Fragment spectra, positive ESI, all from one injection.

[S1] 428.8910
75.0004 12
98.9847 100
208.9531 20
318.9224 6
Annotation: [M+H]+ of C9H15Cl6O4P, probably Tris(1,3-dichloro-2-propyl) phosphate, O=P(OC(CCl)CCl)(OC(CCl)CCl)OC(CCl)CCl. Class: Organic phosphoric acids and derivatives. tR 0.8 min. Energy setting: 40.
Structure candidates for C9H15Cl6O4P [M+H]+, most likely first: Tris(1,3-dichloro-2-propyl) phosphate, O=P(OC(CCl)CCl)(OC(CCl)CCl)OC(CCl)CCl, p=79%; not listed, p=21%

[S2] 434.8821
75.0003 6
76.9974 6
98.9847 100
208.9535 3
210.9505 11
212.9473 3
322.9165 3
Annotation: Reads as inorganic or metal-containing ion. tR 0.8 min. Energy setting: 40.

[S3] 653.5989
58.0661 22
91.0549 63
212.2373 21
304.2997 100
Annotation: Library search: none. No formula scored well. Fragments with one fitting formula: 91.0549 C7H7+, 58.0661 C3H8N+. tR 0.8 min. Energy setting: 40.

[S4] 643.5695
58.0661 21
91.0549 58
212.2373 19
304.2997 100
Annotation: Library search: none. No formula scored well. Fragments with one fitting formula: 91.0549 C7H7+, 58.0661 C3H8N+. tR 0.8 min. Energy setting: 40.

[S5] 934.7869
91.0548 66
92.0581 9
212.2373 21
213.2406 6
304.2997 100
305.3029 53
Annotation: Ion formula probably C60H104NO6+. tR 0.8 min. Energy setting: 40.

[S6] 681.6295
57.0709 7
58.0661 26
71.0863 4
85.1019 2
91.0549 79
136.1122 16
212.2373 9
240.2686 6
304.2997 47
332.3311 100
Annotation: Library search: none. No formula scored well. Fragments with one fitting formula: 136.1122 C9H14N+, 91.0549 C7H7+, 58.0661 C3H8N+, 57.0709 C4H9+. tR 0.8 min. Energy setting: 40.

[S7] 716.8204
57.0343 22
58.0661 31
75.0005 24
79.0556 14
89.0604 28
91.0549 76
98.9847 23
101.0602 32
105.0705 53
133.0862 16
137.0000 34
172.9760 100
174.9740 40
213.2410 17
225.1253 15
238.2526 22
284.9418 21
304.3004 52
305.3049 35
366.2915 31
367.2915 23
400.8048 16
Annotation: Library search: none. No formula scored well. Fragments with one fitting formula: 105.0705 C8H9+, 91.0549 C7H7+, 89.0604 C4H9O2+, 58.0661 C3H8N+, 57.0343 C3H5O+. tR 0.8 min. Energy setting: 40.

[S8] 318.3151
58.0661 4 C3H8N+
72.0816 39 C4H10N+
89.0602 2
91.0548 74 C7H7+
105.0703 20 C8H9+
212.2381 2
214.2528 10
226.2527 33
318.3152 100 C22H40N+ precursor
Annotation: [M]+ of C22H40N; a weak lead is Benzalkonium, CCCCCCCCCCCCC[N+](C)(C)Cc1ccccc1 or something close to it. Class: Benzene and substituted derivatives. tR 0.8 min. Energy setting: 40.
Structure candidates for C22H40N [M]+, most likely first: Benzalkonium, CCCCCCCCCCCCC[N+](C)(C)Cc1ccccc1, p=52%; benzyl-dimethyl-[(2S)-tridecan-2-yl]azanium, CCCCCCCCCCCC(C)[N+](C)(C)Cc1ccccc1, p=31%; not listed, p=17%

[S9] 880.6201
71.0864 18 C5H11+
73.0294 2
73.0656 7 C4H9O+
83.0863 2
85.1019 17 C6H13+
87.0448 21 C4H7O2+
89.0604 100 C4H9O2+
99.1173 2
117.0914 9 C6H13O2+
131.0706 6 C6H11O3+
133.0861 60 C6H13O3+
135.1018 2
141.1636 3
161.1173 2
175.0963 4
177.1123 19 C8H17O4+
221.1383 6
273.2423 3
880.6135 4
Annotation: Likely formula C42H86O17 ([M+NH4]+, ion C42H90NO17+). tR 0.9 min. Energy setting: 40.
Structure candidates for C42H86O17 [M+NH4]+, most likely first: CCCCCCCCCCOCCOCCOCCOCCOCCOCCOCCOCCOCCOCCOCCOCCOCCOCCOCCOCCO, p=47%; not listed, p=53%

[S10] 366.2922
58.0661 30 C3H8N+
65.0395 2
69.0708 2
91.0549 100 C7H7+
119.0859 7 C9H11+
238.2530 25 C16H32N+
330.3156 41 C23H40N+
366.2926 87 C23H41ClN+ precursor
Annotation: Ion formula probably C23H41ClN+. tR 0.9 min. Energy setting: 40.

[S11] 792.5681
57.0709 19 C4H9+
71.0864 18 C5H11+
73.0656 6 C4H9O+
83.0863 2
85.1019 19 C6H13+
87.0447 17 C4H7O2+
89.0604 100 C4H9O2+
99.1174 2
117.0914 8 C6H13O2+
131.0705 5 C6H11O3+
133.0861 59 C6H13O3+
141.1638 3
161.1173 3
175.0966 4
177.1122 21 C8H17O4+
221.1384 6 C10H21O5+
273.2421 4
792.5656 2 C38H82NO15+ precursor
Annotation: [M+NH4]+ of C38H78O15; probably CCCCCCCCCCOCCOCCOCCOCCOCCOCCOCCOCCOCCOCCOCCOCCOCCOCCO or a near isomer. Class: Organooxygen compounds. tR 0.9 min. Energy setting: 40.
Structure candidates for C38H78O15 [M+NH4]+, most likely first: CCCCCCCCCCOCCOCCOCCOCCOCCOCCOCCOCCOCCOCCOCCOCCOCCOCCO, p=71%; not listed, p=29%

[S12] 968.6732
71.0864 18 C5H11+
71.9673 5
73.0657 6 C4H9O+
84.0816 10
85.1018 14 C6H13+
87.0448 22 C4H7O2+
89.0604 100 C4H9O2+
117.0913 12 C6H13O2+
124.0682 5
128.1065 5
133.0861 59 C6H13O3+
142.1232 15
143.1271 9
162.1135 6 C7H16NO3+
177.1123 18 C8H17O4+
180.1763 5 C12H22N+
314.3383 6
335.9027 5
Annotation: Likely formula C46H94O19 ([M+NH4]+, ion C46H98NO19+). tR 0.9 min. Energy setting: 40.
Structure candidates for C46H94O19 [M+NH4]+, most likely first: CCCCCCCCCCOCCOCCOCCOCCOCCOCCOCCOCCOCCOCCOCCOCCOCCOCCOCCOCCOCCOCCO, p=30%; not listed, p=70%

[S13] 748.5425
57.0709 24 C4H9+
71.0864 20 C5H11+
73.0292 2
73.0656 5 C4H9O+
83.0862 3
85.1019 19 C6H13+
87.0447 17 C4H7O2+
89.0604 100 C4H9O2+
99.1173 3
117.0914 6 C6H13O2+
131.0705 5 C6H11O3+
133.0862 62 C6H13O3+
141.1641 2
175.0976 3
177.1123 21 C8H17O4+
221.1379 6
265.1647 3
273.2439 5 C16H33O3+
748.5411 2 C36H78NO14+ precursor
Annotation: [M+NH4]+ of C36H74O14; a weak lead is CCCCCCCCCCOCCOCCOCCOCCOCCOCCOCCOCCOCCOCCOCCOCCOCCO or something close to it. Class: Organooxygen compounds. tR 0.9 min. Energy setting: 40.
Structure candidates for C36H74O14 [M+NH4]+, most likely first: CCCCCCCCCCOCCOCCOCCOCCOCCOCCOCCOCCOCCOCCOCCOCCOCCO, p=36%; not listed, p=64%

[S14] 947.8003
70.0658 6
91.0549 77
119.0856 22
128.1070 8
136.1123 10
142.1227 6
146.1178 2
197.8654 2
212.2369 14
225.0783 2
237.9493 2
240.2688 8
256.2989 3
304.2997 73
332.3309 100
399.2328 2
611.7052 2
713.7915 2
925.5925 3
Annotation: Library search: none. No formula scored well. Fragments with one fitting formula: 136.1123 C9H14N+, 119.0856 C9H11+, 91.0549 C7H7+, 70.0658 C4H8N+. tR 0.9 min. Energy setting: 40.

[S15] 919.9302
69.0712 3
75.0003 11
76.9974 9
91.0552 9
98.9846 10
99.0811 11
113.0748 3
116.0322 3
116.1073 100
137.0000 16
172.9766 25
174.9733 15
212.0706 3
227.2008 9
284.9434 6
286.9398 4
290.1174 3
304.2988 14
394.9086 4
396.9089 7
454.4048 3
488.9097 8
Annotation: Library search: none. No formula scored well. Fragments with one fitting formula: 99.0811 C6H11O+, 91.0552 C7H7+. tR 0.9 min. Energy setting: 40.

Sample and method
Source: Mus musculus
MS platform: Thermo Q Exactive Plus Orbitrap
Genotype: Fgf21 floxed control (wild type)
Treatment: sham surgery (control)
Material: heart
Time: 8 weeks post-surgery
Method: positive ion mode, reversed phase C18
Run details: surgery: Sham
Data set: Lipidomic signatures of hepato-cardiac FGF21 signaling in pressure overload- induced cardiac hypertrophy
